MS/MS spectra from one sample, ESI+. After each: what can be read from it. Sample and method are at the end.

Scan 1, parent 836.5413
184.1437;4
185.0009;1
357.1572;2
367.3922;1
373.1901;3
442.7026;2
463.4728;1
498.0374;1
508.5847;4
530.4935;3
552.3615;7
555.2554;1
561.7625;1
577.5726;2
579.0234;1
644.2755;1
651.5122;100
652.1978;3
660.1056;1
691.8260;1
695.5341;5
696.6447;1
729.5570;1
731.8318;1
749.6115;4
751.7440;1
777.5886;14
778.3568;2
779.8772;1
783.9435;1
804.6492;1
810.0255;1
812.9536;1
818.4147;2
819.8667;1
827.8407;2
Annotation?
Likely formula C46H78NO10P ([M+H]+, ion C46H79NO10P+). Likely class: Glycerophospholipids. A better scan would help confirm this. Elutes at 4664 s.

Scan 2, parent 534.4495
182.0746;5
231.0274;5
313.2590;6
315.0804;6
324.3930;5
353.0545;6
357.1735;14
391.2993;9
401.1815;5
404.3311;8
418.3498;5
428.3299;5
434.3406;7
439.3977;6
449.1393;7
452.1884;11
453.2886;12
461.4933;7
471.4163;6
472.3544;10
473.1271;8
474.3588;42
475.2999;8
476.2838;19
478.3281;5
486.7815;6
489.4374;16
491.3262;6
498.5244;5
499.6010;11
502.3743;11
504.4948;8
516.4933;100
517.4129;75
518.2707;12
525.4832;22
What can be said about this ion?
Ion formula probably C33H60NO4+. A better scan would help confirm this. Some main peaks are unassigned, so the spectrum may be mixed. Elutes at 4667 s.

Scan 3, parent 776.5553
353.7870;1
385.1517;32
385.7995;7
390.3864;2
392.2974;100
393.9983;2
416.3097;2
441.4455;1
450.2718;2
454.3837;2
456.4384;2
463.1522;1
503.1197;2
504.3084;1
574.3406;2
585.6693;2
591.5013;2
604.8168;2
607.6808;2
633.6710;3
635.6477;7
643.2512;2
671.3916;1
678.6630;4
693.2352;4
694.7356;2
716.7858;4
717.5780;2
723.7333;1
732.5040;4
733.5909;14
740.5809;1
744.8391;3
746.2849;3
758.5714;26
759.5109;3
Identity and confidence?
Ion formula probably C45H79NO7P+. Elutes at 4669 s.

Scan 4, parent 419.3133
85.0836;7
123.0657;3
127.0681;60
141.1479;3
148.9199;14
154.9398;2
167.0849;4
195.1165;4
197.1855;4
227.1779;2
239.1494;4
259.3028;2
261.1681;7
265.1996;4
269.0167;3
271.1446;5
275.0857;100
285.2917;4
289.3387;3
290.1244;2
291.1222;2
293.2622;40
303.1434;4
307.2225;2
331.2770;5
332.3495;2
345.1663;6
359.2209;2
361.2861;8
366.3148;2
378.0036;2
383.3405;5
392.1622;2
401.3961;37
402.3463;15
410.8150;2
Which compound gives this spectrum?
Ion formula probably C26H43O4+. A better scan would help confirm this. Some main peaks are unassigned, so the spectrum may be mixed. Elutes at 4670 s.

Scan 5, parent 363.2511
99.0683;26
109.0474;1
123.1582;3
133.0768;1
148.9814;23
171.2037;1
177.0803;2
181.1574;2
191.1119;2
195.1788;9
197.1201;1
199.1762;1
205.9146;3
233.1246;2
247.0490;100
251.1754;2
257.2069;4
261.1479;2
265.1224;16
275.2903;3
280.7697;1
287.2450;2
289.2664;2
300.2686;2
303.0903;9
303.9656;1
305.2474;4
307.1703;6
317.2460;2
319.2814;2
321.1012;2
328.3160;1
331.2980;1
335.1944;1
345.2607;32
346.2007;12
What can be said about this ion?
Ion formula probably C22H35O4+. Some main peaks are unassigned, so the spectrum may be mixed. Elutes at 4671 s.

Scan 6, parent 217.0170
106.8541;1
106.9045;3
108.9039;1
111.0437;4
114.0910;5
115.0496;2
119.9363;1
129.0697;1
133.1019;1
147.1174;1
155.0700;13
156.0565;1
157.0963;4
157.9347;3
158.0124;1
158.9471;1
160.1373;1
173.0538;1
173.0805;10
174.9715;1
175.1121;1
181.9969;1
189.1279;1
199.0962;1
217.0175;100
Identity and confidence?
Low-mass fragments fit 111.0437 C6H7O2+. No confident formula. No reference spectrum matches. Elutes at 4671 s.

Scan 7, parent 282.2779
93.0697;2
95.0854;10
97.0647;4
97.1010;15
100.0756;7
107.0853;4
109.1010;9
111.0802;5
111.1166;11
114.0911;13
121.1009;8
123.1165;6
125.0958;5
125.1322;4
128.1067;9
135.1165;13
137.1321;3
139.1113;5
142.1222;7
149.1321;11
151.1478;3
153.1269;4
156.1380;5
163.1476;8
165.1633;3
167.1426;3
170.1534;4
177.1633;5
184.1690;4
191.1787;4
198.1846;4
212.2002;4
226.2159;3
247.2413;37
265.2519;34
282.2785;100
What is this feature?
Losses from the precursor: NH3 to 265.2519, H2O + NH3 to 247.2413. Fragment formulas: 265.2519 C18H33O+, 247.2413 C18H31+, 149.1321 C11H17+, 135.1165 C10H15+, 114.0911 C6H12NO+, 97.1010 C7H13+. A weak lead: FA 18:1 amide, C18H35NO, [M+H]+. Elutes at 4673 s.

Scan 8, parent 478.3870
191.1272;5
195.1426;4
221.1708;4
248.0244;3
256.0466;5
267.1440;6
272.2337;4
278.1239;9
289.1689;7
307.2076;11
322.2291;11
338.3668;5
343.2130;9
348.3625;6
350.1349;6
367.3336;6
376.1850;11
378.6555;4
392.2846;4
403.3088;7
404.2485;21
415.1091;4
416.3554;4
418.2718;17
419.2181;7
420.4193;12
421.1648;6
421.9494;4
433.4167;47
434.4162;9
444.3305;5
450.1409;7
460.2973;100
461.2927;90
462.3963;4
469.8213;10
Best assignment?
Ion formula probably C29H52NO4+. A better scan would help confirm this. Some main peaks are unassigned, so the spectrum may be mixed. Elutes at 4675 s.

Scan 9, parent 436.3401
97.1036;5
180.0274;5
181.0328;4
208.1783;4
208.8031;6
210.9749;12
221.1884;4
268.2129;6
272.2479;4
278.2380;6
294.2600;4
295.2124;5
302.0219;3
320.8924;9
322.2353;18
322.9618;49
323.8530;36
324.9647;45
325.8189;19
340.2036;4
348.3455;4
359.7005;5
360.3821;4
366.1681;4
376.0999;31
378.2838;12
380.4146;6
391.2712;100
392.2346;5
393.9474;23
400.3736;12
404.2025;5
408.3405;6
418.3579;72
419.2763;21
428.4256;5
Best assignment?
Ion formula probably C26H46NO4+. Some main peaks are unassigned, so the spectrum may be mixed. Elutes at 4678 s.

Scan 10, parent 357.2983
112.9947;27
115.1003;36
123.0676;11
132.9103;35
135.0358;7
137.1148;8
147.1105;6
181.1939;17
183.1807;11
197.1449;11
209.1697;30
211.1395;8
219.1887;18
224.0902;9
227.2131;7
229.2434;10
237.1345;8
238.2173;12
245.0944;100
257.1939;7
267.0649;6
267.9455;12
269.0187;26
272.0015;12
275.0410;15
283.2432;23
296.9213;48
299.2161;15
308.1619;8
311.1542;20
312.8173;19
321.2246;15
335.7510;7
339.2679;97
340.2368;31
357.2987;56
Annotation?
Ion formula probably C21H41O4+. A better scan would help confirm this. Some main peaks are unassigned, so the spectrum may be mixed. Elutes at 4679 s.

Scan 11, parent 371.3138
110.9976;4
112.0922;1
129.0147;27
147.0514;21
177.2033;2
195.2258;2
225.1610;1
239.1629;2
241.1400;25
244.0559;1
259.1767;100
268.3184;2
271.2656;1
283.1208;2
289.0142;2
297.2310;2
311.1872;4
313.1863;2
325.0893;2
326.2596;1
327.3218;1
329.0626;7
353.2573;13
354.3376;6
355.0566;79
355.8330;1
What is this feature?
The ion is C22H43O4+. A better scan would help confirm this. Some main peaks are unassigned, so the spectrum may be mixed. Elutes at 4681 s.

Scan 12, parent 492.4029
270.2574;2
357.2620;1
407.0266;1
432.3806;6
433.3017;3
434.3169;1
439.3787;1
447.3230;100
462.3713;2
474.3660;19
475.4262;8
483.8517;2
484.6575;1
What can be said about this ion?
Ion formula probably C30H54NO4+. A better scan would help confirm this. Some main peaks are unassigned, so the spectrum may be mixed. Elutes at 4688 s.

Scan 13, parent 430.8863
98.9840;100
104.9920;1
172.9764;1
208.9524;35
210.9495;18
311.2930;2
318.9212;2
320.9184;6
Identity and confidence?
Reads as inorganic or metal-containing ion. Elutes at 4688 s.

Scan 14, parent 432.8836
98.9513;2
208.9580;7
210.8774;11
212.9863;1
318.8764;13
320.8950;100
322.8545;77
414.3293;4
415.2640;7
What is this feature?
Reads as inorganic or metal-containing ion. A better scan would help confirm this. Elutes at 4694 s.

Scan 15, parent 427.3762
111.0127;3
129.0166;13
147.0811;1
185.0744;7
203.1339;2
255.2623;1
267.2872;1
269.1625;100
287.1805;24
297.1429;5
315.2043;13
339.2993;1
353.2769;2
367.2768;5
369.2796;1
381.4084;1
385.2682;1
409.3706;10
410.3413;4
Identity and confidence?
The ion is C26H51O4+. A better scan would help confirm this. Some main peaks are unassigned, so the spectrum may be mixed. Elutes at 4698 s.

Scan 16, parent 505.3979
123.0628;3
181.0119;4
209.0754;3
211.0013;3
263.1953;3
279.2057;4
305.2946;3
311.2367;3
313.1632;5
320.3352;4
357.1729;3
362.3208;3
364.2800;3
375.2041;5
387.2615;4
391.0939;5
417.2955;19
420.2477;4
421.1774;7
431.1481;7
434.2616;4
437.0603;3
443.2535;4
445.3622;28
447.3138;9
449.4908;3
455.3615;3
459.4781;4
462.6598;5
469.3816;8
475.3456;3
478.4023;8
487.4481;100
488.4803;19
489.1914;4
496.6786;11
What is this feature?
Ion formula probably C30H53N2O4+. A better scan would help confirm this. Some main peaks are unassigned, so the spectrum may be mixed. Elutes at 4702 s.

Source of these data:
Sample origin: Mus musculus
Instrument: LTQ Orbitrap Velos
Sample metadata: material: brain cortex; extract: MPLEx chloroform/methanol, lipid phase; time: 4 days; strain: C57BL/6J; treatment: wild-type West Nile virus; method: LC-MS/MS lipidomics, positive mode, C18 150 mm
Title: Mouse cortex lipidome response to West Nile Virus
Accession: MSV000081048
